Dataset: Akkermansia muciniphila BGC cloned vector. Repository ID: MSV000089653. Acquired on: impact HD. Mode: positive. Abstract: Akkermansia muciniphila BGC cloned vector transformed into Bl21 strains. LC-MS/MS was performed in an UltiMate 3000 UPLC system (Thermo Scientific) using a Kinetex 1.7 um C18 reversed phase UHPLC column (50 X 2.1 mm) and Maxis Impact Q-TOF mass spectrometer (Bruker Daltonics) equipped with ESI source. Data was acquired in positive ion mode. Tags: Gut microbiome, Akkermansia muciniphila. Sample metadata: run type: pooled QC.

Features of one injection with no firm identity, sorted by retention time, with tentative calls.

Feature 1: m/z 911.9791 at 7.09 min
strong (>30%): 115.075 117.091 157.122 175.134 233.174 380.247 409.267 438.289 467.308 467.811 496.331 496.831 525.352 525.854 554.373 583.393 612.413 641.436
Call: Small ions: 117.091 C6H13O2+.

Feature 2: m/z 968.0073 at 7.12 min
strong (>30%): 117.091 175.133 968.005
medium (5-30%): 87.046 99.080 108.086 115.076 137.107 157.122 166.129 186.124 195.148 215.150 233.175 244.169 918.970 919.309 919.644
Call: Small ions: 137.107 C8H13N2+, 117.091 C6H13O2+.

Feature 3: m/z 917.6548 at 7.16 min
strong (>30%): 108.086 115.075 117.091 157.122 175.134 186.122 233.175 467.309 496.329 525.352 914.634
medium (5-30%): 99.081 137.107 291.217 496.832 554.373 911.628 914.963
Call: Small ions: 137.107 C8H13N2+, 117.091 C6H13O2+, 99.081 C6H11O+.

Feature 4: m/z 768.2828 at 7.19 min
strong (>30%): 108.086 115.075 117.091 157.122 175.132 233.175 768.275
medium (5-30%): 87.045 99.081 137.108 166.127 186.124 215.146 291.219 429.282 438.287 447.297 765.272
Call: Small ions: 137.108 C8H13N2+, 99.081 C6H11O+, 87.045 C4H7O2+.

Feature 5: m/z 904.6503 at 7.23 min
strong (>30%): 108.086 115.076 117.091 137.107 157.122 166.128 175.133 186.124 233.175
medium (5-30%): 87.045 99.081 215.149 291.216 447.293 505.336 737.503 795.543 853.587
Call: Small ions: 115.076 C6H11O2+, 99.081 C6H11O+, 87.045 C4H7O2+.

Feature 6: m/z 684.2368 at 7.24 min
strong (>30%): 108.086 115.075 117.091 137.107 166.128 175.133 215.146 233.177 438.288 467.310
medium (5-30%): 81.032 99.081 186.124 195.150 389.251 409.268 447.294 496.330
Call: Small ions: 137.107 C8H13N2+, 99.081 C6H11O+.

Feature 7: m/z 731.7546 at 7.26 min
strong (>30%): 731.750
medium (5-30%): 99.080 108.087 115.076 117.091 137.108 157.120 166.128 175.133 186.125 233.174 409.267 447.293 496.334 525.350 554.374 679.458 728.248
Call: Small ions: 137.108 C8H13N2+, 115.076 C6H11O2+.

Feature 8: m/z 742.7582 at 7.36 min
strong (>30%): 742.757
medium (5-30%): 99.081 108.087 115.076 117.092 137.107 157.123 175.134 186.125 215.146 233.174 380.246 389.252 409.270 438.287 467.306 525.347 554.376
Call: Small ions: 117.092 C6H13O2+, 115.076 C6H11O2+, 99.081 C6H11O+.

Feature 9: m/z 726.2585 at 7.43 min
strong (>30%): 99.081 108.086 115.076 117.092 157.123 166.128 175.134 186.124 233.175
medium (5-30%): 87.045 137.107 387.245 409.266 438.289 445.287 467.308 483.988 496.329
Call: Small ions: 117.092 C6H13O2+, 115.076 C6H11O2+, 99.081 C6H11O+, 87.045 C4H7O2+.

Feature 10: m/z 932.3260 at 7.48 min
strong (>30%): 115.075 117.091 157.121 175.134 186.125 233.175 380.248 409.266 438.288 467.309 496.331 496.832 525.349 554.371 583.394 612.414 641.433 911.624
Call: Unassigned.

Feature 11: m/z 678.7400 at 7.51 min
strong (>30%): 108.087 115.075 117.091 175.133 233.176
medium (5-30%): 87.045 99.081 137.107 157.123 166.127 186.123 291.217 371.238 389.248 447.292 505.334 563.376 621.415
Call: Small ions: 137.107 C8H13N2+, 99.081 C6H11O+.

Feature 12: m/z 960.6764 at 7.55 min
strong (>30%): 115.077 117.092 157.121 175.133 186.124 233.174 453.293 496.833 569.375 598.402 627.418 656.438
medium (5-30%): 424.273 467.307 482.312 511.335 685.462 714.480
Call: Small ions: 117.092 C6H13O2+.

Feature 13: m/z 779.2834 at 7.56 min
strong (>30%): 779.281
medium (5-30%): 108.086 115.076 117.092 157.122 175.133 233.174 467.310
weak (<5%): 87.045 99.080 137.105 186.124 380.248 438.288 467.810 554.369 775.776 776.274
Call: Small ions: 117.092 C6H13O2+, 115.076 C6H11O2+, 87.045 C4H7O2+.

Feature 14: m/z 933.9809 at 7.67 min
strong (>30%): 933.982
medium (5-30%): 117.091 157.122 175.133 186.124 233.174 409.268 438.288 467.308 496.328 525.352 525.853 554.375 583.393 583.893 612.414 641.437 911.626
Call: No confident match or formula.

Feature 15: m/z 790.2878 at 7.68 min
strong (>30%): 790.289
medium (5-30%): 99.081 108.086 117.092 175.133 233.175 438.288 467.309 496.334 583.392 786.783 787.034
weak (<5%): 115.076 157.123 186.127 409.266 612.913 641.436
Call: Small ions: 117.092 C6H13O2+, 115.076 C6H11O2+, 99.081 C6H11O+.

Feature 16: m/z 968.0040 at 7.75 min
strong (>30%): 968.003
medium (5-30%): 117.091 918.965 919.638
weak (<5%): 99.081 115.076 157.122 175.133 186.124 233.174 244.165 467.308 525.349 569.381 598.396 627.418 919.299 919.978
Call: Small ions: 115.076 C6H11O2+, 99.081 C6H11O+.

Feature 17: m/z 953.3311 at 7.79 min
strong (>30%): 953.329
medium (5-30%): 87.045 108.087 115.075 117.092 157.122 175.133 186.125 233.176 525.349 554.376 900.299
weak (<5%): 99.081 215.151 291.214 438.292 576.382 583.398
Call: Small ions: 117.092 C6H13O2+, 87.045 C4H7O2+.

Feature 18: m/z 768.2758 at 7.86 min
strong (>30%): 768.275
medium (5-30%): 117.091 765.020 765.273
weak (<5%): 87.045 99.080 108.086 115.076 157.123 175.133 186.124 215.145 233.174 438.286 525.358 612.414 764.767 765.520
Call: Small ions: 115.076 C6H11O2+, 87.045 C4H7O2+.

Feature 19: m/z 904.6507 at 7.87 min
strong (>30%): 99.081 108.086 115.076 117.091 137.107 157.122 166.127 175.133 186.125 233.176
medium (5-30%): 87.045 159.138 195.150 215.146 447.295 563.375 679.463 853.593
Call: Small ions: 137.107 C8H13N2+, 117.091 C6H13O2+, 115.076 C6H11O2+, 99.081 C6H11O+, 87.045 C4H7O2+.

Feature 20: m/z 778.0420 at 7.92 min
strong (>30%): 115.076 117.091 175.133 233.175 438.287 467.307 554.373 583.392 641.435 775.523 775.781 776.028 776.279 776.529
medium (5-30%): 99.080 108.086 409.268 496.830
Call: Small ions: 115.076 C6H11O2+.

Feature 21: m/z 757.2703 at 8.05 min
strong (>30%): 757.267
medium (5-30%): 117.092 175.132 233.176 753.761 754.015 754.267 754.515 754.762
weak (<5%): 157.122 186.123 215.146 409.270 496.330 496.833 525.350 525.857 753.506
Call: Small ions: 117.092 C6H13O2+.

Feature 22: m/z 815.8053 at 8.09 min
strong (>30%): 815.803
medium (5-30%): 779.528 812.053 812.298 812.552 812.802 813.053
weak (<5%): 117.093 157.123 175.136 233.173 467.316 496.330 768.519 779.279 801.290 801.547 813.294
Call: Unknown.

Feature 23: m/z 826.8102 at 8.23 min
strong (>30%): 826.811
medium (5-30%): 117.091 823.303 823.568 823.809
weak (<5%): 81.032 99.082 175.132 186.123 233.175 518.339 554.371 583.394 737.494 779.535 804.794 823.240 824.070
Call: Small ions: 117.091 C6H13O2+, 99.082 C6H11O+.

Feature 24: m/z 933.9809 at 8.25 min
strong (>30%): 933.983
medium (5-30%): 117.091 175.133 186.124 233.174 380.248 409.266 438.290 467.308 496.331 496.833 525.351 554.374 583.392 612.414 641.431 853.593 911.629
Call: No annotation.

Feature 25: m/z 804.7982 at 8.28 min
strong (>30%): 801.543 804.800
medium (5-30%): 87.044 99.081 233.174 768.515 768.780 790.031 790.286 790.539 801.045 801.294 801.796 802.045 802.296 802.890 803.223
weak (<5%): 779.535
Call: Neutral losses: 2 H2O to 768.780. Small ions: 99.081 C6H11O+, 87.044 C4H7O2+.
